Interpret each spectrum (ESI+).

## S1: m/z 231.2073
58.994 5
84.080 100 C5H10N+
85.029 7
85.085 8
85.103 5
102.127 6 C6H16N+
130.087 40 C6H12NO2+
131.092 5
186.185 10 C11H24NO+
187.190 4
188.076 7
231.208 20 C12H27N2O2+ (precursor)
What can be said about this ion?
Ion formula probably C12H27N2O2+. The call may need more than this one scan. Eluted at 433 s.
Candidates for C12H26N2O2 [M+H]+, with the chance of each: 2-amino-6-(dipropylamino)hexanoic acid, CCCN(CCC)CCCCC(N)C(=O)O, p=0.15; 2-amino-6-(hexylamino)hexanoic acid, CCCCCCNCCCCC(N)C(=O)O, p=0.14; something else, p=0.71

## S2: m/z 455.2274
57.032 2
91.055 2
98.070 3
115.079 4
146.099 3
153.130 3
211.093 18 C9H16NaO4+
212.094 4
228.093 4 C18H12+•
245.136 7 C10H22NaO5+
267.120 15 C12H20NaO5+
397.234 3
453.208 2
455.225 100 C21H36NaO9+ (precursor)
Best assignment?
Ion formula probably C21H36NaO9+. Eluted at 803 s.

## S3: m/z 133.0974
50.986 2
70.066 8 C4H8N+
114.993 2
115.086 16 C5H11N2O+
116.071 23 C5H10NO2+
133.097 100 C5H13N2O2+ (precursor)
Best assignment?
[M+H]+ of C5H12N2O2, probably Ornithine, NCCCC(N)C(=O)O. Eluted at 66 s.
Candidates for C5H12N2O2 [M+H]+, with the chance of each: Ornithine, NCCCC(N)C(=O)O, p=0.78; something else, p=0.22

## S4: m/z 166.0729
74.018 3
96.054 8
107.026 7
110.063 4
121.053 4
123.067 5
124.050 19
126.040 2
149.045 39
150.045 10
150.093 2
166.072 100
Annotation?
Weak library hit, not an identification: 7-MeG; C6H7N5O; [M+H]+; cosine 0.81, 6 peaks. Formula: undetermined. Losses from the precursor: NH3 to 149.045, HNCO to 123.067. Eluted at 136 s.

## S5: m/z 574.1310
97.027 23 C5H5O2+
136.062 100 C5H6N5+
137.064 17
227.068 6
Annotation?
C19H25N7O12P+; most likely C19H24N7O12P as [M+H]+. No structure assigned. Eluted at 378 s.
Candidates for C19H24N7O12P [M+H]+, with the chance of each: Nc1ncnc2c1ncn2C1OC(CO)C(OP(=O)(O)OCC2OC(n3ccc(=O)[nH]c3=O)C(O)C2O)C1O, p=0.25; Uridylyladenosine, Nc1ncnc2c1ncn2C1OC(COP(=O)(O)OC2C(CO)OC(n3ccc(=O)[nH]c3=O)C2O)C(O)C1O, p=0.17; something else, p=0.58

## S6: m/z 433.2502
70.064 5 C4H8N+
84.079 11
86.096 100 C5H12N+
120.080 5
129.103 20
130.085 10
146.065 6
147.112 40 C6H15N2O2+
148.114 6
174.058 5 C7H12NO2S+
207.077 7 C10H11N2O3+
260.202 18
261.206 6
433.246 28 C19H37N4O5S+ (precursor)
Best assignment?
C19H37N4O5S+; most likely C19H36N4O5S as [M+H]+. No structure assigned. Class: Polypeptides. Eluted at 501 s.

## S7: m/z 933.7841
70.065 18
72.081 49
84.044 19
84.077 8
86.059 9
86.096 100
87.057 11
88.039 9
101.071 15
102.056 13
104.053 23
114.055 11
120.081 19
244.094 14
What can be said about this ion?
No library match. Formula: undetermined. Fragments with one fitting formula: 120.081 C8H10N+, 114.055 C5H8NO2+, 102.056 C4H8NO2+, 101.071 C4H9N2O+, 88.039 C3H6NO2+, 86.096 C5H12N+, 84.044 C4H6NO+, 72.081 C4H10N+, 70.065 C4H8N+. Commonly read as 120.081 (phenylalanine immonium), 86.096 (leucine or isoleucine immonium), 84.044 (glutamate or glutamine fragment), though other structures fit. Eluted at 766 s.

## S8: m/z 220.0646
95.045 3
116.065 2
128.057 3
132.010 2 C4H6NO2S+
174.058 22 C7H12NO2S+
175.060 3
176.058 1
180.070 2
220.065 100 C8H14NO4S+ (precursor)
What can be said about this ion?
C8H14NO4S+; most likely C8H13NO4S as [M+H]+. No structure assigned. Eluted at 240 s.

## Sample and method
Species: Homo sapiens
Instrument: 6545 Q-TOF LC/MS
This injection: strain: A549; material: lung cancer cell lysate
Project: Metabolomics Workbench ST001610 - GNPS Control (DMSO 0.1%; v/v) and 10 uM DRB18 treated A549 lung cancer cells in vitro for 48 hours
Keywords: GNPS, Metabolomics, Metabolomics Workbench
